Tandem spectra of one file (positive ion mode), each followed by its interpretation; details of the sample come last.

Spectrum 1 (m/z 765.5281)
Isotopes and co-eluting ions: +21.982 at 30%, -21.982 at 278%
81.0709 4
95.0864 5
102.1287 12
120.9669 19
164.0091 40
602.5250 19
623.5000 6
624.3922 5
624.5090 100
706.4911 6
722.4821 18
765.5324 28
Probably PE 38:6, C43H74NO8P, as [M+H]+. The selected precursor is its M+1 isotope peak. Estimated probability 0.83. tR 9.8 min. Collision energy 25.

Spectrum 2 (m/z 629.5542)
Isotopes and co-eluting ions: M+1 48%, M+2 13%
79.0553 9 C6H7+
81.0709 22 C6H9+
83.0866 10 C6H11+
85.1022 14 C6H13+
91.0551 6 C7H7+
93.0709 21 C7H9+
95.0865 28 C7H11+
97.1022 13 C7H13+
105.0708 5 C8H9+
107.0865 13 C8H11+
109.1021 16 C8H13+
111.1176 6 C8H15+
121.1019 13 C9H13+
123.1175 10 C9H15+
131.0861 5 C10H11+
135.1177 9 C10H15+
137.1333 4 C10H17+
149.1334 4 C11H17+
205.1956 10
267.2697 7 C18H35O+
271.2438 9 C20H31+
341.3064 100
395.3152 6
629.5536 91 C41H73O4+ precursor
Tentative composition C41H73O4+. Estimated probability 0.74. tR 9.9 min. Collision energy 25.

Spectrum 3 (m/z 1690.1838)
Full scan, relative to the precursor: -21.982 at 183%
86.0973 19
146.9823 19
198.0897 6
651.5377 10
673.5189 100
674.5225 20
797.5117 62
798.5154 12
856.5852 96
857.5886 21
Tentative composition C96H168N2NaO16P2+. This ion alone may not settle the call. Much of the strong signal is not assigned to this ion. tR 9.9 min. Collision energy 25.

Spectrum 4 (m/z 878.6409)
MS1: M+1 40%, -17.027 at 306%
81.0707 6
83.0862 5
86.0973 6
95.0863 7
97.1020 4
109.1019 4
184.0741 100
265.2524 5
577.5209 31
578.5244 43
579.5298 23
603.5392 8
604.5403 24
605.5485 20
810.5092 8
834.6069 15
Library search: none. No formula scored well. Small ions: 95.0863 C7H11+, 86.0973 C5H12N+, 83.0862 C6H11+, 81.0707 C6H9+. tR 9.9 min. Collision energy 25.

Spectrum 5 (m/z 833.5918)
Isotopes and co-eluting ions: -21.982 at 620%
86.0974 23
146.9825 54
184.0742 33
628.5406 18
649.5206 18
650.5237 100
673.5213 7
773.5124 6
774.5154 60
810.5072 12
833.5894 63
Probably PC 38:4, C46H84NO8P, as [M+Na]+. The selected precursor is its M+1 isotope peak. Estimated probability 0.87. tR 9.9 min. Collision energy 25.

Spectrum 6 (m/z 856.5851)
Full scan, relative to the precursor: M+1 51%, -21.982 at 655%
86.0973 13 C5H12N+
146.9823 23 C2H5NaO4P+
651.5384 10
673.5192 100 C36H75NaO7P+
797.5122 48
856.5855 37 C48H84NNaO8P+ precursor
Tentatively the lipid PC 40:6 (C48H84NO8P, [M+Na]+). Estimated probability 0.61. tR 9.9 min. Collision energy 25.

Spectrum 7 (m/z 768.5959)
95.0864 4 C7H11+
184.0742 100 C5H15NO4P+
625.5217 5 C34H74O7P+
626.5252 7
627.5294 67
768.5923 5 C44H83NO7P+ precursor
Tentative composition C44H83NO7P+. Class: Glycerophospholipids. Estimated probability 0.89. The spectrum may be mixed. tR 9.8 min. Collision energy 25.

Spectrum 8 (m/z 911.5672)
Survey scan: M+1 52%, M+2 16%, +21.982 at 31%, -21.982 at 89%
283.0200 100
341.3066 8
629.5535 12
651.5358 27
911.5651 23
The ion is C47H85NaO13P+. tR 9.9 min. Collision energy 25.

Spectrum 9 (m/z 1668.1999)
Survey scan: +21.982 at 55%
86.0973 5 C5H12N+
184.0739 100 C5H15NO4P+
834.6033 17
Tentatively the lipid PC 40:6 (C48H84NO8P, [2M+H]+). This ion alone may not settle the call. Estimated probability 0.57. tR 9.9 min. Collision energy 25.

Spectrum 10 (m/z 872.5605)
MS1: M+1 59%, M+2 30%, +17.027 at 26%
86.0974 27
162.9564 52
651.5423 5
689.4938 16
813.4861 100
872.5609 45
The ion is C48H84KNO8P+. This ion alone may not settle the call. tR 9.8 min. Collision energy 25.

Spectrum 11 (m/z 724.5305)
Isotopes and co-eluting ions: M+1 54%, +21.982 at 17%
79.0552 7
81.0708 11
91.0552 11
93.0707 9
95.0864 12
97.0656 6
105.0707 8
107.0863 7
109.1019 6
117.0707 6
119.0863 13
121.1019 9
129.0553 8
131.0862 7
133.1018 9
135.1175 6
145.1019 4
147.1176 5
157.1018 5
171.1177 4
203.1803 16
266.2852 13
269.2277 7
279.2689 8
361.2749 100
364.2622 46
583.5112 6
The ion is C41H75NO7P+. tR 9.9 min. Collision energy 25.

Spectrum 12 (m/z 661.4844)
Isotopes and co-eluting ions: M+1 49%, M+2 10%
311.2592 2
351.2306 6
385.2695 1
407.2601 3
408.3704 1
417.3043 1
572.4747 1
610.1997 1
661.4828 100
Tentative composition C41H66NaO5+. This ion alone may not settle the call. tR 9.8 min. Collision energy 25.

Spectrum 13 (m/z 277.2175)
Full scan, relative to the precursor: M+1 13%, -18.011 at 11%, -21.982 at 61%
81.0709 9 C6H9+
93.0710 7 C7H9+
95.0499 3 C6H7O+
95.0866 11 C7H11+
101.9602 3
105.0711 4 C8H9+
107.0866 9 C8H11+
109.1019 8 C8H13+
119.0864 15 C9H11+
121.1021 12 C9H13+
123.1173 5 C9H15+
133.1018 19 C10H13+
135.1179 10 C10H15+
137.0969 5 C9H13O+
137.1335 3 C10H17+
147.0812 5 C10H11O+
147.1180 10 C11H15+
149.1334 8 C11H17+
151.1124 5 C10H15O+
161.1335 8 C12H17+
165.0921 14 C10H13O2+
175.1491 5 C13H19+
177.1282 4 C12H17O+
179.1077 7 C11H15O2+ (loss of C7H14)
207.1400 5 C13H19O2+ (loss of C5H10)
231.2109 30
241.1969 11 C18H25+ (loss of 2 H2O)
249.2223 15
259.1773 3
259.2067 19
277.2170 100 C18H29O2+ precursor
The ion is C18H29O2+. Estimated probability 1.00. tR 9.8 min. Collision energy 25.

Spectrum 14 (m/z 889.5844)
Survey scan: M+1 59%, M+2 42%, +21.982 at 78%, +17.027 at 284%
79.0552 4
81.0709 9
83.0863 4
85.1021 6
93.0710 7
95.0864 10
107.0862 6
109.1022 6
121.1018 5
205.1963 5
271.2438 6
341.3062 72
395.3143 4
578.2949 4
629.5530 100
The ion is C47H86O13P+. tR 9.9 min. Collision energy 25.

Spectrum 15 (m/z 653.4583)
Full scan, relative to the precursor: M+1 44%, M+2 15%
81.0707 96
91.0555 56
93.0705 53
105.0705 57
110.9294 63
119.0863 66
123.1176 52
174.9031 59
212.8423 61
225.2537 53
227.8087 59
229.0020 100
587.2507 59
The ion is C39H66KO5+. This ion alone may not settle the call. tR 9.8 min. Collision energy 25.

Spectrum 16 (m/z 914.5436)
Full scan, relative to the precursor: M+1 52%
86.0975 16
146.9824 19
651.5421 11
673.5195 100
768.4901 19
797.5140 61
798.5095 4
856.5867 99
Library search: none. No formula scored well. Neutral losses: C6H10O4 to 768.4901. Small ions: 86.0975 C5H12N+. Possible markers: 86.0975 (leucine or isoleucine immonium). tR 10.0 min. Collision energy 25.

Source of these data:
Source: Mus musculus
Acquired on: Thermo Q Exactive Plus Orbitrap
Sample metadata: material: liver; method: positive mode, reversed phase C18; time: 16 weeks; genotype: wild type; treatment: high-fat diet; chromatography: Reversed phase; ACQUITY UPLC CSH C18 (100 x 2.1mm,1.7um)
Study: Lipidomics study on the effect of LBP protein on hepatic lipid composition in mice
